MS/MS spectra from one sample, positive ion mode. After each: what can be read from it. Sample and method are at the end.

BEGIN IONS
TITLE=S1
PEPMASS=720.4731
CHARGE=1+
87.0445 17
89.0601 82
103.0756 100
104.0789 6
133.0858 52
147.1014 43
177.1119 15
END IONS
Ion C33H70NO15+, likely [M+NH4]+ of C33H66O15; structure open. Observed at 4.5 min.
Fragment ions: 87.0445: C4H7O2+ | 89.0601: C4H9O2+ | 103.0756: C5H11O2+ | 147.1014: C7H15O3+ | 177.1119: C8H17O4+

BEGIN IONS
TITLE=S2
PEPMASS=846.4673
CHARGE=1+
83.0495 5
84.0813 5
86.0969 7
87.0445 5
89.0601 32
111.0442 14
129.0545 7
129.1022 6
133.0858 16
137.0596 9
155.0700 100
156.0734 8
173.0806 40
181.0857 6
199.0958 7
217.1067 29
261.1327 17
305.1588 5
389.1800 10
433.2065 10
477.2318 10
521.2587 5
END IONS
Tentative composition C38H72NO19+. Observed at 4.5 min.
Fragment ions: 83.0495: C5H7O+ | 84.0813: C5H10N+ | 86.0969: C5H12N+ | 87.0445: C4H7O2+ | 89.0601: C4H9O2+ | 111.0442: C6H7O2+ | 129.0545: C6H9O3+ | 137.0596: C8H9O2+ | 181.0857: C10H13O3+ | 199.0958: C10H15O4+ | 217.1067: C10H17O5+ | 261.1327: C12H21O6+ | 305.1588: C14H25O7+ | 477.2318: C22H37O11+ | 521.2587: C24H41O12+

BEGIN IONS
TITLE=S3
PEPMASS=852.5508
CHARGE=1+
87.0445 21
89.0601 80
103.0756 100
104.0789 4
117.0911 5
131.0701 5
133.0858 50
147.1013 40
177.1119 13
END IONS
Small ions: 89.0601 C4H9O2+, 87.0445 C4H7O2+. Possible markers: 89.0601 (polyethylene glycol unit). Observed at 4.6 min.

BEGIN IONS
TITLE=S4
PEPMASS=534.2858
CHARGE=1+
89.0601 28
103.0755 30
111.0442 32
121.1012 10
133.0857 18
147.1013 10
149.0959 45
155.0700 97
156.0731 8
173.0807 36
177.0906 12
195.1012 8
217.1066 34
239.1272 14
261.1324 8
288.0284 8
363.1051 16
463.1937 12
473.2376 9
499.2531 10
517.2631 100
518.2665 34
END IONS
Precursor loses NH3 to 517.2631. Small ions: 89.0601 C4H9O2+. Possible markers: 89.0601 (polyethylene glycol unit). Observed at 4.6 min.

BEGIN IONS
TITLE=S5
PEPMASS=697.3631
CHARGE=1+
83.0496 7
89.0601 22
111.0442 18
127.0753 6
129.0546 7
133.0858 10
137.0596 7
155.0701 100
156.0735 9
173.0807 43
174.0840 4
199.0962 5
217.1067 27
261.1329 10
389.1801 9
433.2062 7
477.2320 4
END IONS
Tentative composition C32H57O16+. This ion alone may not settle the call. Observed at 4.4 min.
Fragment ions: 83.0496: C5H7O+ | 89.0601: C4H9O2+ | 111.0442: C6H7O2+ | 127.0753: C7H11O2+ | 129.0546: C6H9O3+ | 137.0596: C8H9O2+ | 199.0962: C10H15O4+ | 217.1067: C10H17O5+ | 261.1329: C12H21O6+ | 389.1801: C18H29O9+ | 433.2062: C20H33O10+ | 477.2320: C22H37O11+

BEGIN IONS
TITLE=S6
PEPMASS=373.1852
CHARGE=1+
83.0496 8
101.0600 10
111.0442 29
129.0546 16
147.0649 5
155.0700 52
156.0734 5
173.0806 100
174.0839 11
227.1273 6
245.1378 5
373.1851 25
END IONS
Ion C18H29O8+, likely [M+H]+ of C18H28O8; structure open. Observed at 4.7 min.
Chance of each structure for C18H28O8 [M+H]+: O=C1CCCCC(=O)OCCOC(=O)CCCCC(=O)OCCCCO1 (in silico), p=0.12 | O=C1CCCCC(=O)OCCCCOC(=O)CCC(=O)OCCCCO1 (in silico), p=0.03 | none of these, p=0.85
Fragment ions: 83.0496: C5H7O+ | 101.0600: C5H9O2+ | 111.0442: C6H7O2+ | 129.0546: C6H9O3+ | 147.0649: C6H11O4+ | 227.1273: C12H19O4+ | 245.1378: C12H21O5+ | 373.1851: C18H29O8+ (precursor)

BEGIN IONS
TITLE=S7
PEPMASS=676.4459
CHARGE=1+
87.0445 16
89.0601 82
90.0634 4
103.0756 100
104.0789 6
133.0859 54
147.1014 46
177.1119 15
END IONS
Ion C31H66NO14+, likely [M+NH4]+ of C31H62O14; structure open. Observed at 4.5 min.
Fragment ions: 87.0445: C4H7O2+ | 89.0601: C4H9O2+ | 103.0756: C5H11O2+ | 147.1014: C7H15O3+ | 177.1119: C8H17O4+

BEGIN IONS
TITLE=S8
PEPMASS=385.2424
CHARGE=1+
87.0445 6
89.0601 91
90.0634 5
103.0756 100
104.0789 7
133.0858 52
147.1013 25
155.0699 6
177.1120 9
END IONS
Tentatively COCCOCCOCCOCCOCCOCCOCCOCCO (C17H36O9, [M+H]+). Class: Organooxygen compounds. Observed at 4.6 min.
Chance of each structure for C17H36O9 [M+H]+: COCCOCCOCCOCCOCCOCCOCCOCCO, p=0.53 | none of these, p=0.47
Fragment ions: 87.0445: C4H7O2+ | 89.0601: C4H9O2+ | 103.0756: C5H11O2+ | 147.1013: C7H15O3+ | 177.1120: C8H17O4+

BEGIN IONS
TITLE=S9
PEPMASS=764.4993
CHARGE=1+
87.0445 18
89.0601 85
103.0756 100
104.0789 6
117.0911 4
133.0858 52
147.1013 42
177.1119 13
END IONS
Small ions: 89.0601 C4H9O2+, 87.0445 C4H7O2+. Possible markers: 89.0601 (polyethylene glycol unit). Observed at 4.5 min.

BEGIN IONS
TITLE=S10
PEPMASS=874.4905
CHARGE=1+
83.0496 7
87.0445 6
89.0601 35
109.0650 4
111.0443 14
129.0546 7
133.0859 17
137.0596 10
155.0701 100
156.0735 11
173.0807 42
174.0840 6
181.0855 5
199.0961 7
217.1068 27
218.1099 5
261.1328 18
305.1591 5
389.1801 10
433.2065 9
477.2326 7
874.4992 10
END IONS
Small ions: 89.0601 C4H9O2+, 87.0445 C4H7O2+. Possible markers: 89.0601 (polyethylene glycol unit). Observed at 4.4 min.

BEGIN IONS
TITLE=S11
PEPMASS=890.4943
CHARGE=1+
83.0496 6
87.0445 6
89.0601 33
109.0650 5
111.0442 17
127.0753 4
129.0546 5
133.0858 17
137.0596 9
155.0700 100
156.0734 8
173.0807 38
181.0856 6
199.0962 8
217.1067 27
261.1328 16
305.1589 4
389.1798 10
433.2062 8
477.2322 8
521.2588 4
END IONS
Tentative composition C40H76NO20+. Observed at 4.4 min.
Fragment ions: 83.0496: C5H7O+ | 87.0445: C4H7O2+ | 89.0601: C4H9O2+ | 109.0650: C7H9O+ | 111.0442: C6H7O2+ | 127.0753: C7H11O2+ | 129.0546: C6H9O3+ | 137.0596: C8H9O2+ | 181.0856: C10H13O3+ | 199.0962: C10H15O4+ | 217.1067: C10H17O5+ | 261.1328: C12H21O6+ | 305.1589: C14H25O7+ | 521.2588: C24H41O12+

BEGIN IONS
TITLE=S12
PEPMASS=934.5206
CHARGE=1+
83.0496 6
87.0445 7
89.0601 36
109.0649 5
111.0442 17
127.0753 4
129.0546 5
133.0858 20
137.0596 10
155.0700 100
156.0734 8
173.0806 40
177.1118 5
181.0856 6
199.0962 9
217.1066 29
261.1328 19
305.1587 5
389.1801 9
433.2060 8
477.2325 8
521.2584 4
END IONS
Small ions: 89.0601 C4H9O2+, 87.0445 C4H7O2+. Possible markers: 89.0601 (polyethylene glycol unit). Observed at 4.5 min.

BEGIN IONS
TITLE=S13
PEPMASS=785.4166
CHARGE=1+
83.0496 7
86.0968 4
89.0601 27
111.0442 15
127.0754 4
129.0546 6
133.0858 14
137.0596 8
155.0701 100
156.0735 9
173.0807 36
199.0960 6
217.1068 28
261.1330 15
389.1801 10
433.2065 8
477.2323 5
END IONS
Tentative composition C36H65O18+. This ion alone may not settle the call. Observed at 4.4 min.
Fragment ions: 83.0496: C5H7O+ | 89.0601: C4H9O2+ | 111.0442: C6H7O2+ | 127.0754: C7H11O2+ | 129.0546: C6H9O3+ | 137.0596: C8H9O2+ | 199.0960: C10H15O4+ | 217.1068: C10H17O5+ | 261.1330: C12H21O6+ | 433.2065: C20H33O10+ | 477.2323: C22H37O11+

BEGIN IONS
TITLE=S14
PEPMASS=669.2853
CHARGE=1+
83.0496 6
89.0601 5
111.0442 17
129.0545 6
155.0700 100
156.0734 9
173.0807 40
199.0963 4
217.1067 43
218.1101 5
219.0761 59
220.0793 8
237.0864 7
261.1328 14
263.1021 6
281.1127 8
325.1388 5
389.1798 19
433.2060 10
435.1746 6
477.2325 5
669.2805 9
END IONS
No confident match or formula. Observed at 4.6 min.

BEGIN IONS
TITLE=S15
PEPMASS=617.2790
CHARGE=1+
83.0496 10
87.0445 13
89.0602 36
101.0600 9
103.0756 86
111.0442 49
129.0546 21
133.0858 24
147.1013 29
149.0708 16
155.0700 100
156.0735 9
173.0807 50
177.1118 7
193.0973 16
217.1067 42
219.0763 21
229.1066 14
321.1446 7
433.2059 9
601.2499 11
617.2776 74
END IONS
Tentative composition C29H45O14+. This ion alone may not settle the call. Observed at 4.5 min.
Fragment ions: 83.0496: C5H7O+ | 87.0445: C4H7O2+ | 89.0602: C4H9O2+ | 101.0600: C5H9O2+ | 103.0756: C5H11O2+ | 111.0442: C6H7O2+ | 129.0546: C6H9O3+ | 147.1013: C7H15O3+ | 177.1118: C8H17O4+ | 217.1067: C10H17O5+ | 229.1066: C11H17O5+ | 433.2059: C20H33O10+ | 601.2499: C28H41O14+ | 617.2776: C29H45O14+ (precursor)

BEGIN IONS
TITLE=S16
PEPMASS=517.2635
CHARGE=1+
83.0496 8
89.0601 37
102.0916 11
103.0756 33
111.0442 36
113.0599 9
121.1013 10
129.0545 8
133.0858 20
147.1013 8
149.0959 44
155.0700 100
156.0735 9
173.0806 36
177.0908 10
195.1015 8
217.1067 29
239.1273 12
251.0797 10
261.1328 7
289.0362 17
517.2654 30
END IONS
Small ions: 89.0601 C4H9O2+. Possible markers: 89.0601 (polyethylene glycol unit). Observed at 4.6 min.

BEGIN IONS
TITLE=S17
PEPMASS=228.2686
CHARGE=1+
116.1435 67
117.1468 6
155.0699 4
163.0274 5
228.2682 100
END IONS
The ion is C15H34N+. This scan alone may not settle the call. Observed at 4.6 min.
Fragment ions: 116.1435: C7H18N+ | 228.2682: C15H34N+ (precursor)

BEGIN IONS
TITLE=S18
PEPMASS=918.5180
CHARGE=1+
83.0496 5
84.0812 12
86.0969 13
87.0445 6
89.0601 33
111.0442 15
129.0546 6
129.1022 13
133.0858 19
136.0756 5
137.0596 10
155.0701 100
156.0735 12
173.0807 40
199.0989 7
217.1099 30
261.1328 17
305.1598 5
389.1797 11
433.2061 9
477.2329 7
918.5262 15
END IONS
Small ions: 89.0601 C4H9O2+, 87.0445 C4H7O2+, 86.0969 C5H12N+, 84.0812 C5H10N+. Possible markers: 89.0601 (polyethylene glycol unit). Observed at 4.4 min.

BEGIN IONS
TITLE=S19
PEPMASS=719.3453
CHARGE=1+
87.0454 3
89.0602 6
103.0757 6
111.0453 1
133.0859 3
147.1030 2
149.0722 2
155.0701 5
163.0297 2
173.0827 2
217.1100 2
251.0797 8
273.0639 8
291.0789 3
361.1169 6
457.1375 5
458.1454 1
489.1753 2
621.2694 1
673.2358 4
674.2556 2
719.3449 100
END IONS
Ion C32H56NaO16+, likely [M+Na]+ of C32H56O16; structure open. This ion alone may not settle the call. Observed at 4.4 min.
Fragment ions: 87.0454: C4H7O2+ | 89.0602: C4H9O2+ | 103.0757: C5H11O2+ | 111.0453: C6H7O2+ | 147.1030: C7H15O3+ | 217.1100: C10H17O5+ | 251.0797: C9H15O8+ | 273.0639: C11H13O8+ | 457.1375: C18H26NaO12+ | 489.1753: C16H34NaO15+ | 621.2694: C26H46NaO15+ | 719.3449: C32H56NaO16+ (precursor)

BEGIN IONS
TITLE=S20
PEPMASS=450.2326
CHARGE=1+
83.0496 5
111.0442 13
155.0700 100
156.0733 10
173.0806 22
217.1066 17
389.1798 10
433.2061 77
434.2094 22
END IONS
Likely 1,4,7,14,17,20-hexaoxacyclohexacosane-8,13,21,26-tetrone, O=C1CCCCC(=O)OCCOCCOC(=O)CCCCC(=O)OCCOCCO1 (C20H32O10, [M+NH4]+). Observed at 4.6 min.
Chance of each structure for C20H32O10 [M+NH4]+: 1,4,7,14,17,20-hexaoxacyclohexacosane-8,13,21,26-tetrone, O=C1CCCCC(=O)OCCOCCOC(=O)CCCCC(=O)OCCOCCO1, p=0.74 | none of these, p=0.26
Fragment ions: 83.0496: C5H7O+ | 111.0442: C6H7O2+ | 217.1066: C10H17O5+ | 389.1798: C18H29O9+ | 433.2061: C20H33O10+

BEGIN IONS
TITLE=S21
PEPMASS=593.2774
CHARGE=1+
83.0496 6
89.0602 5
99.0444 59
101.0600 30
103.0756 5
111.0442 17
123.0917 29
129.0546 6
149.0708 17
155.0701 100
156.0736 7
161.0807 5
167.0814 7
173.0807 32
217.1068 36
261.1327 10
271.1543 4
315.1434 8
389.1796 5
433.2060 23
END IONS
Tentative composition C27H45O14+. This ion alone may not settle the call. Observed at 4.4 min.
Fragment ions: 83.0496: C5H7O+ | 89.0602: C4H9O2+ | 99.0444: C5H7O2+ | 101.0600: C5H9O2+ | 103.0756: C5H11O2+ | 111.0442: C6H7O2+ | 129.0546: C6H9O3+ | 161.0807: C7H13O4+ | 217.1068: C10H17O5+ | 261.1327: C12H21O6+ | 271.1543: C14H23O5+ | 315.1434: C15H23O7+ | 389.1796: C18H29O9+ | 433.2060: C20H33O10+

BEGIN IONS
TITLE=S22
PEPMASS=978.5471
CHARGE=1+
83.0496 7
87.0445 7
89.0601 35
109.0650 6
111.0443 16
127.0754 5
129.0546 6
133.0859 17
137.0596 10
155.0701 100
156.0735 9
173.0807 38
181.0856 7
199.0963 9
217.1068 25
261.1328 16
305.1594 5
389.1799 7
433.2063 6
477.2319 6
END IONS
Small ions: 89.0601 C4H9O2+, 87.0445 C4H7O2+. Possible markers: 89.0601 (polyethylene glycol unit). Observed at 4.5 min.

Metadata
Organism: Homo sapiens
Instrument: Q Exactive
Preparation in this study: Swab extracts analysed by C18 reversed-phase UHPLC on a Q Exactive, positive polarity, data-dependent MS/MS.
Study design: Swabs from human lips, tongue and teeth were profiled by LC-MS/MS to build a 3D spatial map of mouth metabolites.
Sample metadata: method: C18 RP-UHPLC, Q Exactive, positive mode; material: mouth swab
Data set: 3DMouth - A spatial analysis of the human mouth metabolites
Keywords: Human, Swab, Mouth, Teeth
